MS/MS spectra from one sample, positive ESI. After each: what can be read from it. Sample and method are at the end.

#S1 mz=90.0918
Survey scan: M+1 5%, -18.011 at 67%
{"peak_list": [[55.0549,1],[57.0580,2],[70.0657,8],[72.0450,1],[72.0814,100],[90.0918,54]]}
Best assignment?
Losses from the precursor: H2O to 72.0814. It comes off at 20.0 min. CE 30.

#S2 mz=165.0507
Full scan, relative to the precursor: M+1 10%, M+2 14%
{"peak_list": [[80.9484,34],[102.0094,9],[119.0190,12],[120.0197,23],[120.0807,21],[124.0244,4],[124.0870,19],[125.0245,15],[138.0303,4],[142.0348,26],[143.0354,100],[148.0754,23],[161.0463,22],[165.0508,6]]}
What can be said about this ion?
Likely magnesium adduct ion: MgC6H9N2O2+. This scan alone may not settle the call. Confidence 0.92. It comes off at 20.0 min. CE 30.

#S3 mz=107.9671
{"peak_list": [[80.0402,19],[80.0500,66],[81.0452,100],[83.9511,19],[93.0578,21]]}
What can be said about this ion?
Unknown. It comes off at 20.0 min. CE 30.

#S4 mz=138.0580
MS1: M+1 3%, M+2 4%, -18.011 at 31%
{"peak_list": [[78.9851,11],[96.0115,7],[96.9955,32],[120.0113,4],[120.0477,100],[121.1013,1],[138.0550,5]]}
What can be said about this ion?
Losses from the precursor: H2O to 120.0477, C3H9N to 78.9851. It comes off at 20.0 min. CE 30.

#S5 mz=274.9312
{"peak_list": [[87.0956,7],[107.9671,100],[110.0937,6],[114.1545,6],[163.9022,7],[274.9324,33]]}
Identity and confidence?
Likely inorganic or metal-containing ion. Confidence 0.65. It comes off at 20.0 min. CE 30.

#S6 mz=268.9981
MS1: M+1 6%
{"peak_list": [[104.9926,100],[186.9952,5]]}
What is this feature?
Likely salt cluster ion: C6H9O6Na4+. Confidence 0.97. It comes off at 20.0 min. CE 30.

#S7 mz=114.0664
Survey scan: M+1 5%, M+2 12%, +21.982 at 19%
{"peak_list": [[60.9321,1],[70.0655,1],[72.0449,2,"C3H6NO+ (CH2N2 lost)"],[72.0811,1],[79.0548,1],[86.0605,2],[86.0717,14,"C3H8N3+ (CO lost)"],[96.0812,2],[97.0762,1],[104.0820,2],[114.0664,100,"C4H8N3O+ precursor"]]}
What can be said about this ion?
[M+H]+ of C4H7N3O; a weak lead is Creatinine, CN1CC(=O)NC1=N or something close to it. Likely class: Carboxylic acids and derivatives. Confidence 0.53. It comes off at 20.0 min. CE 30.
Possible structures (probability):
  Creatinine, CN1CC(=O)NC1=N as [M+H]+ 38%
  Creatine, CN(CC(=O)O)C(=N)N as [M+H-H2O]+ 7%
  something else 55%

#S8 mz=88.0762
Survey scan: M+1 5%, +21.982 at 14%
{"peak_list": [[53.0029,1],[53.0393,4,"C4H5+ (H2O + NH3 lost)"],[59.0499,6,"C3H7O+ (CH3N lost)"],[60.0450,3,"C2H6NO+ (C2H4 lost)"],[67.0309,1],[70.0658,47,"C4H8N+ (H2O lost)"],[71.0497,8,"C4H7O+ (NH3 lost)"],[71.0689,1],[71.0860,1],[72.9987,1],[88.0762,100,"C4H10NO+ precursor"]]}
Identity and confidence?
Likely formula C4H9NO ([M+H]+, ion C4H10NO+). Confidence 0.87. It comes off at 20.0 min. CE 30.
Possible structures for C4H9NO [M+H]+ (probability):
  3-aminobut-3-en-2-ol, C=C(N)C(C)O 12%
  1-aminobut-3-en-1-ol, C=CCC(N)O 4%
  2-methylazetidin-2-ol, CC1(O)CCN1 4%
  something else 80%

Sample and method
Species: Mus musculus
Acquired on: Thermo Q Exactive HF-X Orbitrap
Sample metadata: genotype: wild type; extract: acetonitrile/methanol/water 4/4/2; treatment: fed (control); method: HILIC positive mode; material: Liver
Study: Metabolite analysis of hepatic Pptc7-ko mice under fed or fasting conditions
